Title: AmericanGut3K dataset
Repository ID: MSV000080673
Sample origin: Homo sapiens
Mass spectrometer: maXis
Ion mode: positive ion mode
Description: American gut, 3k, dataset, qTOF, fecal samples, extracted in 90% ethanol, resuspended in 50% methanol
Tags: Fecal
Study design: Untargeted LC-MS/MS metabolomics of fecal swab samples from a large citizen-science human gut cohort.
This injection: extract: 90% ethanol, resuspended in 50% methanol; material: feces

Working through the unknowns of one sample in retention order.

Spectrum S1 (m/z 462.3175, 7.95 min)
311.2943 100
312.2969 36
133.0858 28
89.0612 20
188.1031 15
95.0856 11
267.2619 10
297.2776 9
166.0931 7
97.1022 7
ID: Low-mass fragments fit 95.0856 C7H11+. No confident formula. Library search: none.

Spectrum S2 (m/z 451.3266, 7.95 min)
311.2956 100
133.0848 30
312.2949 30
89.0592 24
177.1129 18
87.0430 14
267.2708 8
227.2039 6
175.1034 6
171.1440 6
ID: Low-mass fragments fit 89.0592 C4H9O2+, 87.0430 C4H7O2+. No confident formula. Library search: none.

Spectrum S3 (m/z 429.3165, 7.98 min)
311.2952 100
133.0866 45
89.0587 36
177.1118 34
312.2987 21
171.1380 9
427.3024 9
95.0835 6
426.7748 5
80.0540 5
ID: Low-mass fragments fit 171.1380 C10H19O2+, 89.0587 C4H9O2+. No confident formula. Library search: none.

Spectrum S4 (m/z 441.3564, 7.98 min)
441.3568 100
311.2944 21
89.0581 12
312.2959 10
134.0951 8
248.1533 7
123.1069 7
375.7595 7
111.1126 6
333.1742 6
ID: Ion formula probably C26H49O5+. A better scan would help confirm this.

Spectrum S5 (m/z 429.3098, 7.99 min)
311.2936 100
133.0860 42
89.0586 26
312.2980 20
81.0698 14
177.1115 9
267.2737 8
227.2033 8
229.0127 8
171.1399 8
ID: Low-mass fragments fit 89.0586 C4H9O2+, 81.0698 C6H9+. No confident formula. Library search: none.

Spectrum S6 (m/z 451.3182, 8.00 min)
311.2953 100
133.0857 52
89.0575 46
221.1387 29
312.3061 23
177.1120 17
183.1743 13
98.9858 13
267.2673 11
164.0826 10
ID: Ion formula probably C28H44NaO3+. Another ion of the same compound would help confirm this.

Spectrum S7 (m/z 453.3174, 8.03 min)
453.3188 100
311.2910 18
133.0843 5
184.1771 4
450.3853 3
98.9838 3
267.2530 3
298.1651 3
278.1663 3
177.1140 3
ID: Ion formula probably C24H46NaO6+. Another ion of the same compound would help confirm this.

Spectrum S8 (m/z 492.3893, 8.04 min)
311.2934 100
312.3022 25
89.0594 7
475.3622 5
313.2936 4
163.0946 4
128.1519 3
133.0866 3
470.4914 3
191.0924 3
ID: Assigned ions: 475.3622 C26H51O7+, 311.2934 C20H39O2+. Tentatively 2-[2-[2-(2-octadecanoyloxyethoxy)ethoxy]ethoxy]acetic acid, CCCCCCCCCCCCCCCCCC(=O)OCCOCCOCCOCC(=O)O or a related isomer (C26H50O7, [M+NH4]+).
Candidates for C26H50O7 [M+NH4]+, with the chance of each: 2-[2-[2-(2-octadecanoyloxyethoxy)ethoxy]ethoxy]acetic acid, CCCCCCCCCCCCCCCCCC(=O)OCCOCCOCCOCC(=O)O: 0.64; something else: 0.36

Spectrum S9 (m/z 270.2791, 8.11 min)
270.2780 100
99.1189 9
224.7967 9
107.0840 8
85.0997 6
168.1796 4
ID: Ion formula probably C17H36NO+. A better scan would help confirm this.

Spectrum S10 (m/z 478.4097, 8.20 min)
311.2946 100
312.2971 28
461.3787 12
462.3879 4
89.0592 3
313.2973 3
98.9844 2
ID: Ion formula C26H56NO6+; adduct and structure open. Some main peaks are unassigned, so the spectrum may be mixed.

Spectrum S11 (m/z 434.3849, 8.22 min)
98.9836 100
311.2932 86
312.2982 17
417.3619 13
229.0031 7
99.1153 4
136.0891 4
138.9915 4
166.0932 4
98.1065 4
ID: Ion formula C24H52NO5+; adduct and structure open. Some main peaks are unassigned, so the spectrum may be mixed.

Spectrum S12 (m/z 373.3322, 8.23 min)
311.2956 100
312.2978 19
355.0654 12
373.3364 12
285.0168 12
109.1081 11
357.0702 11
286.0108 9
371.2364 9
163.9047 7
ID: Likely formula C22H44O4 ([M+H]+, ion C22H45O4+). A better scan would help confirm this.
Candidates for C22H44O4 [M+H]+, with the chance of each: 2-(2-hydroxyethoxy)ethyl octadecanoate, CCCCCCCCCCCCCCCCCC(=O)OCCOCCO: 0.30; 2-(2-hydroxyethoxy)ethyl 16-methylheptadecanoate, CC(C)CCCCCCCCCCCCCCC(=O)OCCOCCO: 0.08; 2-(2-hydroxyethoxy)ethyl 2-octyldecanoate, CCCCCCCCC(CCCCCCCC)C(=O)OCCOCCO: 0.04; something else: 0.58

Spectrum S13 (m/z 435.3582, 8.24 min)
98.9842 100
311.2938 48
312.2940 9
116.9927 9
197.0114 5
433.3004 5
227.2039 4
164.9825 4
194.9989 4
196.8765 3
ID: Tentatively Tris(2-ethylhexyl)phosphate, CCCCC(CC)COP(=O)(OCC(CC)CCCC)OCC(CC)CCCC (C24H51O4P, [M+H]+). A better scan would help confirm this.
Candidates for C24H51O4P [M+H]+, with the chance of each: Tris(2-ethylhexyl)phosphate, CCCCC(CC)COP(=O)(OCC(CC)CCCC)OCC(CC)CCCC: 0.61; dodecyl dihexyl phosphate, CCCCCCCCCCCCOP(=O)(OCCCCCC)OCCCCCC: 0.07; trioctyl phosphate, CCCCCCCCOP(=O)(OCCCCCCCC)OCCCCCCCC: 0.05; didodecyl hydrogen phosphate, CCCCCCCCCCCCOP(=O)(O)OCCCCCCCCCCCC: 0.03; something else: 0.24

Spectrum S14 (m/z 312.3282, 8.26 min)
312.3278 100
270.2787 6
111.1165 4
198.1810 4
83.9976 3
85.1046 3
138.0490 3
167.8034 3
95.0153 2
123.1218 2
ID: Ion formula probably C20H42NO+. A better scan would help confirm this.

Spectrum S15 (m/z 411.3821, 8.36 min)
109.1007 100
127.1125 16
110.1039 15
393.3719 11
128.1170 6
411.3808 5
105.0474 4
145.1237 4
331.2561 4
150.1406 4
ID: Losses from the precursor: H2O to 393.3719. Ion formula C26H51O3+; adduct and structure open. A better scan would help confirm this.

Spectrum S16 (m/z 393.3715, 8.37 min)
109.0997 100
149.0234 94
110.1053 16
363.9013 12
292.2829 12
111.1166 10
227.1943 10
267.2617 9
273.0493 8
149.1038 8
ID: Ion formula C26H49O2+; adduct and structure open. A better scan would help confirm this. Some main peaks are unassigned, so the spectrum may be mixed.

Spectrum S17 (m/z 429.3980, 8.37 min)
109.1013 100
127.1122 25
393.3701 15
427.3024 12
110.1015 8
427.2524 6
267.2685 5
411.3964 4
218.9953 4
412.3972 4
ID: Low-mass fragments fit 127.1122 C8H15O+, 109.1013 C8H13+. No confident formula. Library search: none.

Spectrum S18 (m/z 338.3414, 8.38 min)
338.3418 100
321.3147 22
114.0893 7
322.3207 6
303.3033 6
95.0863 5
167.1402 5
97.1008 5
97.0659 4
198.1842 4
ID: Losses from the precursor: NH3 to 321.3147, H2O + NH3 to 303.3033. Tentatively the lipid FA 22:1 amide (C22H43NO, [M+H]+).

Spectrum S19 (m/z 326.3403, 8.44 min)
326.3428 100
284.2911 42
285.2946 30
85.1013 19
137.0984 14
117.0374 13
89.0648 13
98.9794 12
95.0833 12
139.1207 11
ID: Ion formula C21H44NO+; adduct and structure open. A better scan would help confirm this.

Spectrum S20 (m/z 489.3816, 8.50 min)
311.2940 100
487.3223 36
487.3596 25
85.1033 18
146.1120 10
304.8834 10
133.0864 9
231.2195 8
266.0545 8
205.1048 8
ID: Ion formula probably C27H53O7+. A better scan would help confirm this.

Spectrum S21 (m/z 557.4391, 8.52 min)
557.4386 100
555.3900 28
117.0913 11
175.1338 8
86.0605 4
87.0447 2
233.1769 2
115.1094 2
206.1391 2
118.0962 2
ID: Ion formula probably C30H62NaO7+. Another ion of the same compound would help confirm this.

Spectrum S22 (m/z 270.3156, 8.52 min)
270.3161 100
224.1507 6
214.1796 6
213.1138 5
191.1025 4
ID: Ion formula C18H40N+; adduct and structure open.

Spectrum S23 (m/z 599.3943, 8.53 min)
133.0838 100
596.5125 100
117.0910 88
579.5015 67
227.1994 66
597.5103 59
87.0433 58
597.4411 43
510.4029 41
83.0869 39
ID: Ion formula probably C36H55O7+. A better scan would help confirm this.

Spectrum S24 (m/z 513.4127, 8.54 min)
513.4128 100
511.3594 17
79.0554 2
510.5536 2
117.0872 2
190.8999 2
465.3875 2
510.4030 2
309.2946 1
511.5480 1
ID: Ion formula probably C28H58NaO6+. Another ion of the same compound would help confirm this.

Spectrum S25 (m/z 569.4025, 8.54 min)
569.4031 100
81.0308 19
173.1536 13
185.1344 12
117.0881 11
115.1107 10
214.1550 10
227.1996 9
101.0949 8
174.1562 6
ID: Ion formula probably C30H58NaO8+. A better scan would help confirm this.

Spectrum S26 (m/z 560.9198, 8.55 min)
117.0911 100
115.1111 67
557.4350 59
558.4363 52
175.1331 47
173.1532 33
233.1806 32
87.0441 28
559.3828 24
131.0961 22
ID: Low-mass fragments fit 117.0911 C6H13O2+, 87.0441 C4H7O2+. No confident formula. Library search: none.

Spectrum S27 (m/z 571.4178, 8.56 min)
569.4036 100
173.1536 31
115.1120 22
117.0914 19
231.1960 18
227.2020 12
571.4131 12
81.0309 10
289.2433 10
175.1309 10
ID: Low-mass fragments fit 117.0914 C6H13O2+, 115.1120 C7H15O+. No confident formula. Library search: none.

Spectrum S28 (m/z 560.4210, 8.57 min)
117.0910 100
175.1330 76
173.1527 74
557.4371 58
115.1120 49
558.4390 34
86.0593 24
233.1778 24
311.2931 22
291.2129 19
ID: Low-mass fragments fit 115.1120 C7H15O+, 86.0593 C4H8NO+. No confident formula. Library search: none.

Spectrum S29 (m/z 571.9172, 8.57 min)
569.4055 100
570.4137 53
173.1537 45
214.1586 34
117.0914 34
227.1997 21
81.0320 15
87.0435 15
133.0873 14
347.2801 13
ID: Low-mass fragments fit 173.1537 C10H21O2+, 117.0914 C6H13O2+, 87.0435 C4H7O2+. No confident formula. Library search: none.

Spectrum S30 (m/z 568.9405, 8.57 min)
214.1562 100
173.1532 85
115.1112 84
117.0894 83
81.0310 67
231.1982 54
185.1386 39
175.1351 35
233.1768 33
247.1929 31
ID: No confident formula. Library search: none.

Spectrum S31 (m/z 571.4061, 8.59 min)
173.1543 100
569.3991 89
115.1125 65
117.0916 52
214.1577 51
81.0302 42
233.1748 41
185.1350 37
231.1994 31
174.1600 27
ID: Low-mass fragments fit 173.1543 C10H21O2+, 117.0916 C6H13O2+, 115.1125 C7H15O+. No confident formula. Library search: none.

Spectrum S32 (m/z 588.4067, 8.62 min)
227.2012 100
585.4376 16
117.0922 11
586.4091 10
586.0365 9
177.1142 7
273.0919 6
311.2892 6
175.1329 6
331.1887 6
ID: Ion formula probably C31H58NO9+. A better scan would help confirm this.

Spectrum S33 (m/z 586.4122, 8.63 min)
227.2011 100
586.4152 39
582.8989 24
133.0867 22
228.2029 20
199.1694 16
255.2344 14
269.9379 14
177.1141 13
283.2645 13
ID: No confident formula. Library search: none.

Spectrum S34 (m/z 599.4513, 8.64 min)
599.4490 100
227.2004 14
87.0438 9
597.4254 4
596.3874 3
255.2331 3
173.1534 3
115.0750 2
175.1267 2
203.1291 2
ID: Ion formula probably C34H63O8+. A better scan would help confirm this.
